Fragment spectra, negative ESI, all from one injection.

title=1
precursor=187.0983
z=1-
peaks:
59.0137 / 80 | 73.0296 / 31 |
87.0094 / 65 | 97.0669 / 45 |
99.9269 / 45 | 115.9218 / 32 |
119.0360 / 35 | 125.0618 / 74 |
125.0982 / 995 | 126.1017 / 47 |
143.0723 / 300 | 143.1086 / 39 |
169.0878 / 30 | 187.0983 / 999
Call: Ion formula probably C9H15O4-. The call may need more than this one scan. Confidence 0.71. RT = 510 s Energy setting: 30.
Peak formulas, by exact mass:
- m/z 59.0137 C2H3O2-
- m/z 87.0094 C3H3O3-
- m/z 97.0669 C6H9O- (C3H6O3 lost)
- m/z 125.0618 C7H9O2- (C2H6O2 lost)
- m/z 125.0982 C8H13O- (CH2O3 lost)
- m/z 143.0723 C7H11O3- (C2H4O lost)
- m/z 187.0983 C9H15O4- (precursor)

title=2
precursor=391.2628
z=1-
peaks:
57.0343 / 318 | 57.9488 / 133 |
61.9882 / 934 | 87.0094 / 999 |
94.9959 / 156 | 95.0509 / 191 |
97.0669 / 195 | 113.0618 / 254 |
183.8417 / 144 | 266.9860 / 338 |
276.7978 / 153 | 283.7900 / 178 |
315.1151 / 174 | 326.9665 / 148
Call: Small ions: 95.0509 C6H7O-, 87.0094 C3H3O3-, 57.0343 C3H5O-. The spectrum may be mixed. RT = 511 s Energy setting: 30.

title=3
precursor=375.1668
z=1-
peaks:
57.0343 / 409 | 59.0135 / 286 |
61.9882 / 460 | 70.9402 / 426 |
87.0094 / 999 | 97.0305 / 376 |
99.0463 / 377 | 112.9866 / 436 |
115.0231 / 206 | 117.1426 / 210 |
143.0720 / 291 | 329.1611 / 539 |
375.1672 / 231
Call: Ion formula probably C17H27O9-. The call may need more than this one scan. Confidence 0.55. RT = 511 s Energy setting: 30.
Peak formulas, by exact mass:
- m/z 57.0343 C3H5O-
- m/z 59.0135 C2H3O2-
- m/z 87.0094 C3H3O3-
- m/z 97.0305 C5H5O2-
- m/z 143.0720 C7H11O3-
- m/z 329.1611 C16H25O7- (CH2O2 lost)
- m/z 375.1672 C17H27O9- (precursor)

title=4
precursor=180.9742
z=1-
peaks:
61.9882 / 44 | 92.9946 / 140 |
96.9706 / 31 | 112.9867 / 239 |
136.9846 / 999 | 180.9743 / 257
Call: Reads as inorganic or metal-containing ion. Confidence 0.80. RT = 512 s Energy setting: 30.

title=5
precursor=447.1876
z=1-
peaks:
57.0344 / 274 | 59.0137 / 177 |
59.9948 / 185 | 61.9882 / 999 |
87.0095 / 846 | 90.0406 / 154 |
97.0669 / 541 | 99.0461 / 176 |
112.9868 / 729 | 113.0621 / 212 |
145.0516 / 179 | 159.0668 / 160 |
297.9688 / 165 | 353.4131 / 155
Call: Small ions: 87.0095 C3H3O3-, 59.0137 C2H3O2-, 57.0344 C3H5O-. RT = 512 s Energy setting: 30.

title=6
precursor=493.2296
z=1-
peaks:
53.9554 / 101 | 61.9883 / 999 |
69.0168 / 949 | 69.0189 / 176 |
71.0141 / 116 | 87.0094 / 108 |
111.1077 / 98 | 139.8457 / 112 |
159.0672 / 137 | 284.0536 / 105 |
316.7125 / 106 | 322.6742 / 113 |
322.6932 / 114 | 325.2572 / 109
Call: Small ions: 87.0094 C3H3O3-, 71.0141 C3H3O2-. RT = 514 s Energy setting: 30.

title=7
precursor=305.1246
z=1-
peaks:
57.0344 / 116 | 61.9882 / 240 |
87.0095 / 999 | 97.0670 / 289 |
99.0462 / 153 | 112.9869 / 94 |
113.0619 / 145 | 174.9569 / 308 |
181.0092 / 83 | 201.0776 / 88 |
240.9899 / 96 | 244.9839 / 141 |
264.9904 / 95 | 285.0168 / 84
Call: Ion formula probably C13H21O8-. This ion alone may not settle the call. Confidence 0.88. RT = 516 s Energy setting: 30.
Peak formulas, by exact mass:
- m/z 57.0344 C3H5O-
- m/z 87.0095 C3H3O3-
- m/z 99.0462 C5H7O2-
- m/z 113.0619 C6H9O2-
- m/z 201.0776 C9H13O5-

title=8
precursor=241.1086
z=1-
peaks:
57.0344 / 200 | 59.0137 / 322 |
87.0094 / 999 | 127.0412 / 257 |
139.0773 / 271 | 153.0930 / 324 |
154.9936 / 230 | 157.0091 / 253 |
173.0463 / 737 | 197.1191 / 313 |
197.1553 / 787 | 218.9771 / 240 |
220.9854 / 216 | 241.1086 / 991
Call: Ion formula probably C12H17O5-. This ion alone may not settle the call. Confidence 0.72. The spectrum may be mixed. RT = 516 s Energy setting: 30.
Peak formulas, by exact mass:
- m/z 57.0344 C3H5O-
- m/z 59.0137 C2H3O2-
- m/z 87.0094 C3H3O3-
- m/z 127.0412 C6H7O3-
- m/z 139.0773 C8H11O2-
- m/z 153.0930 C9H13O2- (C3H4O3 lost)
- m/z 173.0463 C7H9O5- (C5H8 lost)
- m/z 197.1191 C11H17O3- (CO2 lost)
- m/z 241.1086 C12H17O5- (precursor)

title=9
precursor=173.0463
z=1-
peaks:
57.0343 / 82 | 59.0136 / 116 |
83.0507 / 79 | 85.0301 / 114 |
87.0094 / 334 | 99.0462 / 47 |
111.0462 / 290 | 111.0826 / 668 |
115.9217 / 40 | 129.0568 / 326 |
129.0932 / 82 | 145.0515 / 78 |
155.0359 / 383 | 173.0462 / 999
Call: The ion is C7H9O5-. Confidence 0.91. RT = 516 s Energy setting: 30.
Peak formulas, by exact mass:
- m/z 57.0343 C3H5O-
- m/z 59.0136 C2H3O2-
- m/z 83.0507 C5H7O- (C2H2O4 lost)
- m/z 85.0301 C4H5O2- (C3H4O3 lost)
- m/z 87.0094 C3H3O3- (C4H6O2 lost)
- m/z 99.0462 C5H7O2- (C2H2O3 lost)
- m/z 111.0462 C6H7O2- (CH2O3 lost)
- m/z 129.0568 C6H9O3- (CO2 lost)
- m/z 145.0515 C6H9O4- (CO lost)
- m/z 155.0359 C7H7O4- (H2O lost)
- m/z 173.0462 C7H9O5- (precursor)

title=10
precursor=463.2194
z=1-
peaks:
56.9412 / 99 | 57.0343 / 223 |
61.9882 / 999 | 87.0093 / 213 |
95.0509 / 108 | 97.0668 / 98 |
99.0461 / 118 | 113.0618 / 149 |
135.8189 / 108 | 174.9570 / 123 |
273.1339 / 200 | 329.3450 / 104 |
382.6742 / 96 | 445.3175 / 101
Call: Small ions: 97.0668 C6H9O-, 95.0509 C6H7O-, 87.0093 C3H3O3-, 57.0343 C3H5O-. RT = 516 s Energy setting: 30.

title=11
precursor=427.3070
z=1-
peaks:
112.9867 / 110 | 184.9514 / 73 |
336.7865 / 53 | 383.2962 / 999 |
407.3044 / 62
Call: Ion formula probably C24H43O6-. Much of the strong signal is not assigned to this ion. RT = 516 s Energy setting: 30.

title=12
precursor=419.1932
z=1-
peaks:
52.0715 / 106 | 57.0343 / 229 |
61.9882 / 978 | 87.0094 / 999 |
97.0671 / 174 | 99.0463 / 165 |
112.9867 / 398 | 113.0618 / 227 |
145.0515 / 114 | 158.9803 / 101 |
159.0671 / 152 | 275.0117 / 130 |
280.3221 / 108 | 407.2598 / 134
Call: Likely magnesium adduct ion: MgC18H34NO6Cl-. Confidence 0.55. RT = 518 s Energy setting: 30.

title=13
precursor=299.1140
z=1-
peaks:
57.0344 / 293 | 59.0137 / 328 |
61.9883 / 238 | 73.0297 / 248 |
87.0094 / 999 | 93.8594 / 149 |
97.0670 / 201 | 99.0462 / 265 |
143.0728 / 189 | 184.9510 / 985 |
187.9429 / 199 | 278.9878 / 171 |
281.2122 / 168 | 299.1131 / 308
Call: The ion is C14H19O7-. RT = 518 s Energy setting: 30.

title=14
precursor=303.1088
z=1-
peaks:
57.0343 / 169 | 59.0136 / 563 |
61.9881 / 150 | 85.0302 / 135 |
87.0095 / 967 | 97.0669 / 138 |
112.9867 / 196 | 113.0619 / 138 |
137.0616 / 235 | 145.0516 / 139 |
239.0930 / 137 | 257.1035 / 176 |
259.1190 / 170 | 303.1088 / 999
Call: Ion formula probably C13H19O8-. Confidence 0.87. RT = 518 s Energy setting: 30.
Peak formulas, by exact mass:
- m/z 57.0343 C3H5O-
- m/z 59.0136 C2H3O2-
- m/z 85.0302 C4H5O2-
- m/z 87.0095 C3H3O3-
- m/z 97.0669 C6H9O-
- m/z 113.0619 C6H9O2-
- m/z 137.0616 C8H9O2-
- m/z 145.0516 C6H9O4-
- m/z 239.0930 C12H15O5- (CH2O2 + H2O lost)
- m/z 257.1035 C12H17O6- (CH2O2 lost)
- m/z 259.1190 C12H19O6- (CO2 lost)
- m/z 303.1088 C13H19O8- (precursor)

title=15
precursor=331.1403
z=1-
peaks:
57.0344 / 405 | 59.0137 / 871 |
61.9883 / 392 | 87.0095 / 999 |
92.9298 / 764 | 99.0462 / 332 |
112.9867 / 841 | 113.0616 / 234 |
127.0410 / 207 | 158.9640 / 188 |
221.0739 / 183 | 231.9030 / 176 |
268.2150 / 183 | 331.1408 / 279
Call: Small ions: 127.0410 C6H7O3-, 113.0616 C6H9O2-, 87.0095 C3H3O3-, 59.0137 C2H3O2-, 57.0344 C3H5O-. RT = 518 s Energy setting: 30.

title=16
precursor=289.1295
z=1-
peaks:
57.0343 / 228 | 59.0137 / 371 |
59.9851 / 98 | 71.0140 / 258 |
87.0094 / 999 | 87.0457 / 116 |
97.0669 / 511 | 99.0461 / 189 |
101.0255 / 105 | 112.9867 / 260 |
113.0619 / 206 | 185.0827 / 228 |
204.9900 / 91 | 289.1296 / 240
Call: Ion formula probably C13H21O7-. Confidence 0.72. RT = 522 s Energy setting: 30.
Peak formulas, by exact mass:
- m/z 57.0343 C3H5O-
- m/z 59.0137 C2H3O2-
- m/z 71.0140 C3H3O2-
- m/z 87.0094 C3H3O3-
- m/z 87.0457 C4H7O2-
- m/z 97.0669 C6H9O-
- m/z 99.0461 C5H7O2-
- m/z 101.0255 C4H5O3-
- m/z 113.0619 C6H9O2-
- m/z 185.0827 C9H13O4-
- m/z 289.1296 C13H21O7- (precursor)

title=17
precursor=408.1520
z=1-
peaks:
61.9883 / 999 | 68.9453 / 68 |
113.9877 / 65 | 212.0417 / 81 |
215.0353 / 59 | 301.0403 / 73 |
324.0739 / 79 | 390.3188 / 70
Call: Tentative formulas, best first: C16H26NO11- (63% of fragment height). Assuming C16H26NO11-: fragment formulas: 324.0739 C14H14NO8-, 215.0353 C12H7O4-, 212.0417 C5H10NO8-. RT = 522 s Energy setting: 30.

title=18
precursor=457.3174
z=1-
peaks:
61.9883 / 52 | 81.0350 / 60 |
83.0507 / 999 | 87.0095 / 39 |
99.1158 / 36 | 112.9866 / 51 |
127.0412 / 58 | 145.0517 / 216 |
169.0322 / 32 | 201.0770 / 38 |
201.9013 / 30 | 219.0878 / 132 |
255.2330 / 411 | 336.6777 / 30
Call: Ion formula probably C25H45O7-. RT = 523 s Energy setting: 30.
Peak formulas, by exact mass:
- m/z 81.0350 C5H5O-
- m/z 83.0507 C5H7O-
- m/z 127.0412 C6H7O3-
- m/z 145.0517 C6H9O4-
- m/z 219.0878 C9H15O6-
- m/z 255.2330 C16H31O2-

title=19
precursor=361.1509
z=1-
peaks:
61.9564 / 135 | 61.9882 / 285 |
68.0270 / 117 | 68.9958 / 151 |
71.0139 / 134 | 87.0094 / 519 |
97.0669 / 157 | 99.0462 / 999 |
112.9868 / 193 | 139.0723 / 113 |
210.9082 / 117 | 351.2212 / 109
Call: Small ions: 87.0094 C3H3O3-, 71.0139 C3H3O2-. RT = 525 s Energy setting: 30.

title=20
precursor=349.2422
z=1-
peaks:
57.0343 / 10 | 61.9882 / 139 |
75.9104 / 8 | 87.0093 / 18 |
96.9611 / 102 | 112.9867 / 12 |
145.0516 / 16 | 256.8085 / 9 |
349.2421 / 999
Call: Small ions: 87.0093 C3H3O3-, 57.0343 C3H5O-. RT = 525 s Energy setting: 30.

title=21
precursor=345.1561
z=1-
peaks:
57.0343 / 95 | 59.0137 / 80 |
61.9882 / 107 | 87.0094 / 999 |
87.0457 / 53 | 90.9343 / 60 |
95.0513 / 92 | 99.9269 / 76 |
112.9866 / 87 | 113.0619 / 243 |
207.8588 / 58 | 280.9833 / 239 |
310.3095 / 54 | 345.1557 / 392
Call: Ion formula probably C16H25O8-. The call may need more than this one scan. Confidence 0.59. RT = 529 s Energy setting: 30.
Peak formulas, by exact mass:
- m/z 57.0343 C3H5O-
- m/z 59.0137 C2H3O2-
- m/z 87.0094 C3H3O3-
- m/z 87.0457 C4H7O2-
- m/z 95.0513 C6H7O-
- m/z 113.0619 C6H9O2-
- m/z 345.1557 C16H25O8- (precursor)

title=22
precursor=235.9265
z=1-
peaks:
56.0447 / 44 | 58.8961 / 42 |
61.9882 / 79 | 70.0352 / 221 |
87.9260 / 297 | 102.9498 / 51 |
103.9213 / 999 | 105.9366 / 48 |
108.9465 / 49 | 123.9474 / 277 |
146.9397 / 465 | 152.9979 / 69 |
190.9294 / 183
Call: Reads as inorganic or metal-containing ion. Confidence 0.80. RT = 533 s Energy setting: 30.

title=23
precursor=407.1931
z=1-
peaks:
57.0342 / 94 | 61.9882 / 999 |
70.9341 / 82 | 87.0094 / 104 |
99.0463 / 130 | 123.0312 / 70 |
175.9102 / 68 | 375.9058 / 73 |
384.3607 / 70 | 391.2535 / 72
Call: Small ions: 87.0094 C3H3O3-, 57.0342 C3H5O-. Tentative formulas, best first: C19H27N4O6- (53% of fragment height). RT = 539 s Energy setting: 30.

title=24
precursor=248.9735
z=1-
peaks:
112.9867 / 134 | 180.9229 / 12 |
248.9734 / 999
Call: Reads as inorganic or metal-containing ion. Confidence 0.80. RT = 541 s Energy setting: 30.

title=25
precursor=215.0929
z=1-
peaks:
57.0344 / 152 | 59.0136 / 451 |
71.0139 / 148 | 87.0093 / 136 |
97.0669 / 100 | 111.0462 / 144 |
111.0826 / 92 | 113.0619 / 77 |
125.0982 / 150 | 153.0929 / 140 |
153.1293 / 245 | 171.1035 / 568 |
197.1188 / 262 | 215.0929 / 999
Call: Ion formula probably C10H15O5-. Confidence 0.84. The spectrum may be mixed. RT = 541 s Energy setting: 30.
Peak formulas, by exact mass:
- m/z 57.0344 C3H5O-
- m/z 59.0136 C2H3O2-
- m/z 71.0139 C3H3O2-
- m/z 87.0093 C3H3O3-
- m/z 97.0669 C6H9O-
- m/z 111.0462 C6H7O2-
- m/z 111.0826 C7H11O-
- m/z 113.0619 C6H9O2-
- m/z 125.0982 C8H13O- (C2H2O4 lost)
- m/z 153.0929 C9H13O2- (CH2O3 lost)
- m/z 171.1035 C9H15O3- (CO2 lost)
- m/z 215.0929 C10H15O5- (precursor)

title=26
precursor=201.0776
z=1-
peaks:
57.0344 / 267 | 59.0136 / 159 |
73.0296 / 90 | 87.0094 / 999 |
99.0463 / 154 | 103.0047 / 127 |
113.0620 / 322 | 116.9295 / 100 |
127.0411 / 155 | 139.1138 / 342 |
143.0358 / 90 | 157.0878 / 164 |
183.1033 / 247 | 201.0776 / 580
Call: Ion formula probably C9H13O5-. Confidence 0.85. RT = 541 s Energy setting: 30.
Peak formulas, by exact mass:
- m/z 57.0344 C3H5O-
- m/z 59.0136 C2H3O2-
- m/z 73.0296 C3H5O2-
- m/z 87.0094 C3H3O3-
- m/z 103.0047 C3H3O4- (C6H10O lost)
- m/z 127.0411 C6H7O3- (C3H6O2 lost)
- m/z 143.0358 C6H7O4- (C3H6O lost)
- m/z 157.0878 C8H13O3- (CO2 lost)
- m/z 201.0776 C9H13O5- (precursor)

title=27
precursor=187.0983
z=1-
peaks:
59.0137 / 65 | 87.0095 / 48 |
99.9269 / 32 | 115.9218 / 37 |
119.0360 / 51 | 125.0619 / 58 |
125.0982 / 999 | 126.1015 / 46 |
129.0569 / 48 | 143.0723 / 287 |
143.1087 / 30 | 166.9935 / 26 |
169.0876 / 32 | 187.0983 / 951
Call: Ion formula probably C9H15O4-. The call may need more than this one scan. Confidence 0.70. RT = 543 s Energy setting: 30.
Peak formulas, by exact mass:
- m/z 59.0137 C2H3O2-
- m/z 87.0095 C3H3O3-
- m/z 119.0360 C4H7O4- (C5H8 lost)
- m/z 125.0619 C7H9O2- (C2H6O2 lost)
- m/z 125.0982 C8H13O- (CH2O3 lost)
- m/z 143.0723 C7H11O3- (C2H4O lost)
- m/z 187.0983 C9H15O4- (precursor)

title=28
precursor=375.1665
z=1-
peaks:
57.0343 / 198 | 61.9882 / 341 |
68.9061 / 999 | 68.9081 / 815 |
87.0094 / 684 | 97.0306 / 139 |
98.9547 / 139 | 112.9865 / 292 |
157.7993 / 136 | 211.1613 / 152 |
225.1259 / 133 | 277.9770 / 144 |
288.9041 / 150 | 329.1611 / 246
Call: Neutral losses: CH2O2 to 329.1611. Small ions: 87.0094 C3H3O3-, 57.0343 C3H5O-. RT = 545 s Energy setting: 30.

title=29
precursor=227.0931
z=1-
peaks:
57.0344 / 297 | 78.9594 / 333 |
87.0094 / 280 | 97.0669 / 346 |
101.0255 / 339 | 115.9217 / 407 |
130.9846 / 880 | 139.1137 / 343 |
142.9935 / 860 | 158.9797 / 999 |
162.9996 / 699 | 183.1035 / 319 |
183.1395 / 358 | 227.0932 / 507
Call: Ion formula probably C11H15O5-. This ion alone may not settle the call. Much of the strong signal is not assigned to this ion. The spectrum may be mixed. RT = 546 s Energy setting: 30.

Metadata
Organism or sample type: Homo sapiens
MS platform: Thermo Q Exactive Orbitrap
Sample metadata: material: pancreatic cancer cells; extract: methanol/MTBE/water lipid extraction (upper MTBE phase); strain: MiaPaCa-2; chromatography: Reversed phase; Cadenza CD-C18 HPLC column (3.0 μm) 2.0 mm i.d. x 150 mm length (Imtakt, CD025)
Project: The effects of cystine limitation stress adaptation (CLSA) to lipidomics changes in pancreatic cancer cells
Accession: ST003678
